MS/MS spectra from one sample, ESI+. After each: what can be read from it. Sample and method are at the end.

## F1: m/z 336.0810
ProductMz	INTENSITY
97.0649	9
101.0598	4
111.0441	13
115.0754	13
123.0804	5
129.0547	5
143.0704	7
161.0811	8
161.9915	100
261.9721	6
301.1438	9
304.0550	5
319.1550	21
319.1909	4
By mass alone: 161.0811 C7H13O4+, 143.0704 C7H11O3+, 115.0754 C6H11O2+, 111.0441 C6H7O2+, 97.0649 C6H9O+. RT = 482 s

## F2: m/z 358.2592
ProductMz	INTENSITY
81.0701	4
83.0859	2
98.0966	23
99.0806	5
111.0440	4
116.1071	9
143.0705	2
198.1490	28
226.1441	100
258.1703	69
Ion formula probably C19H36NO5+. Estimated probability 0.71. RT = 504 s.
Annotated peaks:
  81.0701 = C6H9+
  98.0966 = C6H12N+
  99.0806 = C6H11O+
  111.0440 = C6H7O2+
  116.1071 = C6H14NO+
  198.1490 = C11H20NO2+
  226.1441 = C12H20NO3+
  258.1703 = C13H24NO4+

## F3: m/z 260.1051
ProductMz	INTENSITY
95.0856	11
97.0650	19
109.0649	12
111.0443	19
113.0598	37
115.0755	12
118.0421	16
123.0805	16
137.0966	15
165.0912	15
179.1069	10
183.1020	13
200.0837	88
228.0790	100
Candidate ion formulas, none certain: C11H19NO4P+ (97% of fragment height). Precursor loses CH4O to 228.0790, C2H4O2 to 200.0837. By mass alone: 165.0912 C10H13O2+, 137.0966 C9H13O+, 123.0805 C8H11O+, 115.0755 C6H11O2+, 113.0598 C6H9O2+, 111.0443 C6H7O2+, 109.0649 C7H9O+, 97.0650 C6H9O+, 95.0856 C7H11+. RT = 505 s

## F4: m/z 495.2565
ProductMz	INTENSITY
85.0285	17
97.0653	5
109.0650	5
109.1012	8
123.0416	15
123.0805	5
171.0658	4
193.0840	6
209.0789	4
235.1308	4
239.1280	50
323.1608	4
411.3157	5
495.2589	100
By mass alone: 123.0805 C8H11O+, 109.1012 C8H13+, 109.0650 C7H9O+, 85.0285 C4H5O2+. RT = 543 s

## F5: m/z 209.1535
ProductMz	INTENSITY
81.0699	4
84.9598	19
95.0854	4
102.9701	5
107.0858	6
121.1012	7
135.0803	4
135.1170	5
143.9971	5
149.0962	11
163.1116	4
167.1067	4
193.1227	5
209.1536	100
Composition C13H21O2+; not identified further. Estimated probability 1.00. RT = 548 s.
Annotated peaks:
  81.0699 = C6H9+
  95.0854 = C7H11+
  107.0858 = C8H11+
  121.1012 = C9H13+ (C4H8O2 lost)
  135.0803 = C9H11O+ (C4H10O lost)
  135.1170 = C10H15+ (C3H6O2 lost)
  149.0962 = C10H13O+ (C3H8O lost)
  163.1116 = C11H15O+ (C2H6O lost)
  167.1067 = C10H15O2+ (C3H6 lost)
  193.1227 = C12H17O2+ (CH4 lost)
  209.1536 = C13H21O2+ (precursor)

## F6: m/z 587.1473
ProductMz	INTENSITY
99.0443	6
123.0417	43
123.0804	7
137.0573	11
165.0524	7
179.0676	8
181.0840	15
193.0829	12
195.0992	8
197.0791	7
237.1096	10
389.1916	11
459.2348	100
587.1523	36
By mass alone: 123.0804 C8H11O+, 99.0443 C5H7O2+. RT = 606 s

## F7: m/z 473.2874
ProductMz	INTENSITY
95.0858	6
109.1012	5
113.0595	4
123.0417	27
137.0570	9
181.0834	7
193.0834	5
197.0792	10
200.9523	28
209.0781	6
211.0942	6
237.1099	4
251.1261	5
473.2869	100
C26H42NaO6+; most likely C26H42O6 as [M+Na]+. No structure assigned. Estimated probability 0.85. RT = 652 s.
Annotated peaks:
  95.0858 = C7H11+
  109.1012 = C8H13+
  113.0595 = C6H9O2+
  123.0417 = C5H8NaO2+
  137.0570 = C6H10NaO2+
  181.0834 = C8H14NaO3+
  193.0834 = C9H14NaO3+
  197.0792 = C8H14NaO4+
  209.0781 = C9H14NaO4+
  211.0942 = C9H16NaO4+
  237.1099 = C11H18NaO4+
  251.1261 = C12H20NaO4+
  473.2869 = C26H42NaO6+ (precursor)

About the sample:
Source given for the study: environmental samples
Instrument: Q Exactive
Setting: dark incubation experiment
Material: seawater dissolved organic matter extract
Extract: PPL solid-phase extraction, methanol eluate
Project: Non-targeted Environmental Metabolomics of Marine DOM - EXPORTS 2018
